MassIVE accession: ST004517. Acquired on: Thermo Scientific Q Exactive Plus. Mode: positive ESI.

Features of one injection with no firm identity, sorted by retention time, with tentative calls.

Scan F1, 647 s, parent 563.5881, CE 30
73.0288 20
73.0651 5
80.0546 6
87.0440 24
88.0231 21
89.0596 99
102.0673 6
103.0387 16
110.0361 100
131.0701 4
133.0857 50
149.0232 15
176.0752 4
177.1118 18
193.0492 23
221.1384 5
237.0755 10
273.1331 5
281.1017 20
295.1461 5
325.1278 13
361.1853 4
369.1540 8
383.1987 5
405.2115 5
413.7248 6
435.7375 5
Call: Low-mass fragments fit 103.0387 C4H7O3+, 89.0596 C4H9O2+, 87.0440 C4H7O2+, 73.0651 C4H9O+, 73.0288 C3H5O2+. The spectrum may be mixed.

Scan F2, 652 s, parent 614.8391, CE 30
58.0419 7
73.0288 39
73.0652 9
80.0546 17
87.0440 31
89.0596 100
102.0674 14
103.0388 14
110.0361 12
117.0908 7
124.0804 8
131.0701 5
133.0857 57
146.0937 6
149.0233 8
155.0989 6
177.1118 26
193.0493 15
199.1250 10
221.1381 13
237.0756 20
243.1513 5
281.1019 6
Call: Low-mass fragments fit 117.0908 C6H13O2+, 103.0388 C4H7O3+, 89.0596 C4H9O2+, 87.0440 C4H7O2+, 73.0652 C4H9O+, 73.0288 C3H5O2+. The spectrum may be mixed.

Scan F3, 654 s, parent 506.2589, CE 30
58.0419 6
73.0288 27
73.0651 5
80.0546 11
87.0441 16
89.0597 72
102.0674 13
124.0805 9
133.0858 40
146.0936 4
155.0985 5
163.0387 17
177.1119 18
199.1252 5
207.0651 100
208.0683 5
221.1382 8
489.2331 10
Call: Low-mass fragments fit 89.0597 C4H9O2+, 87.0441 C4H7O2+, 73.0288 C3H5O2+. The spectrum may be mixed.

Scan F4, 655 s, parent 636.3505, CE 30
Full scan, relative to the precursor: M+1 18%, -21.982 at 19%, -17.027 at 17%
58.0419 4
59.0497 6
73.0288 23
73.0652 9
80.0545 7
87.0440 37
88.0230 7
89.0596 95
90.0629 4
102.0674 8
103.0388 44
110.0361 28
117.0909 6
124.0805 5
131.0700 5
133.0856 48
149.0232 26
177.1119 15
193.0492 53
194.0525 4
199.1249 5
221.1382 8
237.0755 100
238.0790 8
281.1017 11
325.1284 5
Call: Low-mass fragments fit 131.0700 C6H11O3+, 117.0909 C6H13O2+, 103.0388 C4H7O3+, 89.0596 C4H9O2+, 87.0440 C4H7O2+, 73.0652 C4H9O+, 73.0288 C3H5O2+, 59.0497 C3H7O+.

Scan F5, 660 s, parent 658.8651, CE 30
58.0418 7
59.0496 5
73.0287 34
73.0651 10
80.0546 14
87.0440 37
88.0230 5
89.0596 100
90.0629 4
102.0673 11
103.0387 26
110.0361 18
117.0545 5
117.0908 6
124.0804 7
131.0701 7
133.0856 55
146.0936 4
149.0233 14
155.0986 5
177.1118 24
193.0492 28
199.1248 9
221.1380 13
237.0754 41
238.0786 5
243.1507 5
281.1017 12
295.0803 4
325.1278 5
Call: Low-mass fragments fit 131.0701 C6H11O3+, 117.0908 C6H13O2+, 103.0387 C4H7O3+, 89.0596 C4H9O2+, 87.0440 C4H7O2+, 73.0651 C4H9O+, 73.0287 C3H5O2+, 59.0496 C3H7O+. The spectrum may be mixed.

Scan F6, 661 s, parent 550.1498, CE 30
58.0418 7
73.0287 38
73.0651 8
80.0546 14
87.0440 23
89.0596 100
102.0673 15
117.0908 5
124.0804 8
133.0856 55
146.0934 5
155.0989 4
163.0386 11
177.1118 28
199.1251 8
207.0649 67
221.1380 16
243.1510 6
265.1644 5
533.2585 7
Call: Low-mass fragments fit 89.0596 C4H9O2+, 87.0440 C4H7O2+, 73.0651 C4H9O+, 73.0287 C3H5O2+. The spectrum may be mixed.

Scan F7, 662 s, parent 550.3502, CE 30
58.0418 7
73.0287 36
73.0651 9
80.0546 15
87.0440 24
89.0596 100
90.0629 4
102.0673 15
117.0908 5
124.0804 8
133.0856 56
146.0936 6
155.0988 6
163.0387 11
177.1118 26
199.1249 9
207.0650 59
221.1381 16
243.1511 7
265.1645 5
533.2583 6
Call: Formula candidates: C27H53NO8P+, score 0.64. The first would be C27H52NO8P as [M+H]+. Assuming C27H53NO8P+: fragment formulas: 207.0650 C11H11O4+, 163.0387 C9H7O3+, 117.0908 C6H13O2+, 87.0440 C4H7O2+, 73.0651 C4H9O+, 73.0287 C3H5O2+. The spectrum may be mixed.

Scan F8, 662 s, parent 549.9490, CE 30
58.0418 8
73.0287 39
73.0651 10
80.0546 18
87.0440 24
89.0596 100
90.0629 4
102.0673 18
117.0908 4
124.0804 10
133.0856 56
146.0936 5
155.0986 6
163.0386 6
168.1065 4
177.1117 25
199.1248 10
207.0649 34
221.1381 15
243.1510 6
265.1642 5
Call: Low-mass fragments fit 89.0596 C4H9O2+, 87.0440 C4H7O2+, 73.0651 C4H9O+, 73.0287 C3H5O2+. The spectrum may be mixed.
